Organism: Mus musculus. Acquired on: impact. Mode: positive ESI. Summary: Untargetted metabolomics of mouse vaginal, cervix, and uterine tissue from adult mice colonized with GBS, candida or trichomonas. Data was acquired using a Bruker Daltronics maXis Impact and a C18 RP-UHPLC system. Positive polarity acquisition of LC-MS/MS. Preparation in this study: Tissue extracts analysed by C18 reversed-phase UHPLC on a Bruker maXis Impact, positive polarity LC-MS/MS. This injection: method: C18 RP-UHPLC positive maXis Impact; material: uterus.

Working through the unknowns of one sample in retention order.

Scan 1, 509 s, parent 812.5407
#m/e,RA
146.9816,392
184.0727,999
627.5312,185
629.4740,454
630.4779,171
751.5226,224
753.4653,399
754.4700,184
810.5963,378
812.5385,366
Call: Ion formula probably C42H80NNaO10P+.

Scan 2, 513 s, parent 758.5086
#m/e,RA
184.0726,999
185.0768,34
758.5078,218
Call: Ion formula probably C44H73NO7P+. This scan alone may not settle the call.

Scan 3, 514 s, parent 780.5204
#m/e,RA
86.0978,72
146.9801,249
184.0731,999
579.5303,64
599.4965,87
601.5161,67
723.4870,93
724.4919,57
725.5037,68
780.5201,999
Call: Ion formula probably C43H75NO9P+.
Assigned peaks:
86.0978: C5H12N+
146.9801: C3HNO6+•
780.5201: precursor

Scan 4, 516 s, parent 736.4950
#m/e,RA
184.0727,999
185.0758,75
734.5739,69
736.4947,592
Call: Ion formula probably C41H71NO8P+. This scan alone may not settle the call.

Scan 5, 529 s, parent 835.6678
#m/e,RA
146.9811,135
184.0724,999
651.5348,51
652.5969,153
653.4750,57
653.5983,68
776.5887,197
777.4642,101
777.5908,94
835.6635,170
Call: Ion formula C47H93N2NaO6P+; adduct and structure open.

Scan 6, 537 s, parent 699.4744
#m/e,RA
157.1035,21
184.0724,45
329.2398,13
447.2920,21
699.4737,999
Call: Ion formula probably C37H68N2O8P+. This scan alone may not settle the call.

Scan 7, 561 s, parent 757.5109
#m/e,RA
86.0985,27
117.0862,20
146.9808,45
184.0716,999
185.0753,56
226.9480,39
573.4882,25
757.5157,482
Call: Ion formula probably C40H74N2O9P+. This scan alone may not settle the call.

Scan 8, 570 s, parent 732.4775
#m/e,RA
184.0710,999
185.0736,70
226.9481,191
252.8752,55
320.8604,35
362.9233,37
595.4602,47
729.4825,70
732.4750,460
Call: Candidate ion formulas, none certain: C36H72NNaO10P+, score 0.14. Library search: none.

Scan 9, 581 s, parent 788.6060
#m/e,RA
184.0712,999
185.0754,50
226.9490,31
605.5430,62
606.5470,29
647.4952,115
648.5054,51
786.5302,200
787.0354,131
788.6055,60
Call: Ion formula probably C44H85NO8P+. The selected precursor is its M+2 isotope peak.

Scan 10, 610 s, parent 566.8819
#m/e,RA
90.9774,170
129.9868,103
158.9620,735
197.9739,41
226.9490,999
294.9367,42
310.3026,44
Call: Likely inorganic or metal-containing ion. Estimated probability 0.80.

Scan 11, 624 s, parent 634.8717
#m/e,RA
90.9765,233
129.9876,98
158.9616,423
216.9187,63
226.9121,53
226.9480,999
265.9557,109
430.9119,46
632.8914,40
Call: Likely inorganic or metal-containing ion. Estimated probability 0.80.

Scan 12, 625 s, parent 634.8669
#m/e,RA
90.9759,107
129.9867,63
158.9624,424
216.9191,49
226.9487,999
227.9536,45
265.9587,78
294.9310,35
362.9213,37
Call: Likely inorganic or metal-containing ion. Estimated probability 0.80.

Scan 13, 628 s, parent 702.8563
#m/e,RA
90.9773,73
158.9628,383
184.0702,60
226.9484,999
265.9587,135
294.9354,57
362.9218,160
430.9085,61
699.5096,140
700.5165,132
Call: Reads as salt cluster ion (C7H14O21P2Na9+). Estimated probability 0.82.

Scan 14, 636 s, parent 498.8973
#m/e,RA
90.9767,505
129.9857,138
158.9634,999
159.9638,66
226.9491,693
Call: Likely inorganic or metal-containing ion. Estimated probability 0.80.

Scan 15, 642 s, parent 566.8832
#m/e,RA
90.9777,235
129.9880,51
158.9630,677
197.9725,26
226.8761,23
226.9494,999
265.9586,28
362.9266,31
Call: Likely inorganic or metal-containing ion. Estimated probability 0.80.

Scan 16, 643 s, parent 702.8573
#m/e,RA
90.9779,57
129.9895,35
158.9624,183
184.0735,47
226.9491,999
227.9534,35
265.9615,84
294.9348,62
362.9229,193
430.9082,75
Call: Reads as salt cluster ion (C7H14O21P2Na9+). Estimated probability 0.82.

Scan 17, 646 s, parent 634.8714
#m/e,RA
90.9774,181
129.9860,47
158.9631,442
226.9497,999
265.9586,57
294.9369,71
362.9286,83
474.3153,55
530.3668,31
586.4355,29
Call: Likely inorganic or metal-containing ion. Estimated probability 0.80.

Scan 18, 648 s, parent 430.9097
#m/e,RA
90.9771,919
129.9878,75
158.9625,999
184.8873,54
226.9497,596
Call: Likely inorganic or metal-containing ion. Estimated probability 0.80.

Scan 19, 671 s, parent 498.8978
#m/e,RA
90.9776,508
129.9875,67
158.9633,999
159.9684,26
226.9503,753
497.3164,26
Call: Reads as salt cluster ion (C7H3O10F6Na6+). Estimated probability 0.96.

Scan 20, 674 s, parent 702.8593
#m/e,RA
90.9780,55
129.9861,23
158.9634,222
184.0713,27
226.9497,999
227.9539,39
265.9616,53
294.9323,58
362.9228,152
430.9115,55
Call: Reads as salt cluster ion (C7H14O21P2Na9+). This scan alone may not settle the call. Estimated probability 0.80.

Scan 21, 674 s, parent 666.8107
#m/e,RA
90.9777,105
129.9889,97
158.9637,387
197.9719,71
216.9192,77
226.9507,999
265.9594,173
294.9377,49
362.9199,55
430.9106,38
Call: Likely inorganic or metal-containing ion. Estimated probability 0.80.

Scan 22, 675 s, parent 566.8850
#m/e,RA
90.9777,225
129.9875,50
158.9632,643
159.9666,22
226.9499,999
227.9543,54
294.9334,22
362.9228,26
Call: Likely inorganic or metal-containing ion. Estimated probability 0.80.

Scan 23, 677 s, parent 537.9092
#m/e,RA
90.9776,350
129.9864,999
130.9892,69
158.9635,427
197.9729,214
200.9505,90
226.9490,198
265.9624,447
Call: Likely inorganic or metal-containing ion. Estimated probability 0.80.

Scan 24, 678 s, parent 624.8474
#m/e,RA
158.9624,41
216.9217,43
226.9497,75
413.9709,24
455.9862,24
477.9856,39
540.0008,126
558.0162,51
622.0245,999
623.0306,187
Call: Likely inorganic or metal-containing ion. This scan alone may not settle the call. Estimated probability 0.78.

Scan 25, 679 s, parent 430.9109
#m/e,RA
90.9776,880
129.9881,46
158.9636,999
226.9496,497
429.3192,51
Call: Likely inorganic or metal-containing ion. Estimated probability 0.80.

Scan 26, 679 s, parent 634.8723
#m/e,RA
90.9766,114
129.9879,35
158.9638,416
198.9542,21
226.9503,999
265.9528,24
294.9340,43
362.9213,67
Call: Likely inorganic or metal-containing ion. Estimated probability 0.80.

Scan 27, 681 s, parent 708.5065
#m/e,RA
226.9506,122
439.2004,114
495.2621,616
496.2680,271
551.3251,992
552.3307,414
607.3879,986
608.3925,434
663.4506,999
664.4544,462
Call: Mass differences fit C2H7N to 663.4506. Candidate ion formulas, none certain: C40H70NO9+, score 0.19. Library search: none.

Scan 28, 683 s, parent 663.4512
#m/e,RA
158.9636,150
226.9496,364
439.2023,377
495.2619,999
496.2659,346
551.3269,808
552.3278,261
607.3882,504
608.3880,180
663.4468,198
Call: Ion formula probably C42H64O4P+. This scan alone may not settle the call.

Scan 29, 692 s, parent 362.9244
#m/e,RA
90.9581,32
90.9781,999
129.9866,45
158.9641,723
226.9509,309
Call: Likely inorganic or metal-containing ion. Estimated probability 0.80.

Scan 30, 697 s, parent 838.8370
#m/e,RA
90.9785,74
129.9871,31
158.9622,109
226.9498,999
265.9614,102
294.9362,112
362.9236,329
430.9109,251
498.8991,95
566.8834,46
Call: Reads as salt cluster ion (C12H8O20F6Na11+). Estimated probability 0.89.

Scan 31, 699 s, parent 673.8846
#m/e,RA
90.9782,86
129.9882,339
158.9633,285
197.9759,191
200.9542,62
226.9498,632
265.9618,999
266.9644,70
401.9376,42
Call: Likely inorganic or metal-containing ion. Estimated probability 0.80.

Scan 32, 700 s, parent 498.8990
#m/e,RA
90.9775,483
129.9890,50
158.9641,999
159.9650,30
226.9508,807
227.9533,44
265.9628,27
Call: Reads as salt cluster ion (C7H3O10F6Na6+). Estimated probability 0.96.

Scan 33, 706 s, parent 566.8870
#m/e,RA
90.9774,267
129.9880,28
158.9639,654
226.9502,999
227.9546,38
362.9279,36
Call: Likely inorganic or metal-containing ion. Estimated probability 0.80.

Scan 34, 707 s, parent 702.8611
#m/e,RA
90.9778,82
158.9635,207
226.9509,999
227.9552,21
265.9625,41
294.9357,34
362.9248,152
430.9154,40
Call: Reads as salt cluster ion (C7H14O21P2Na9+). This scan alone may not settle the call. Estimated probability 0.72.
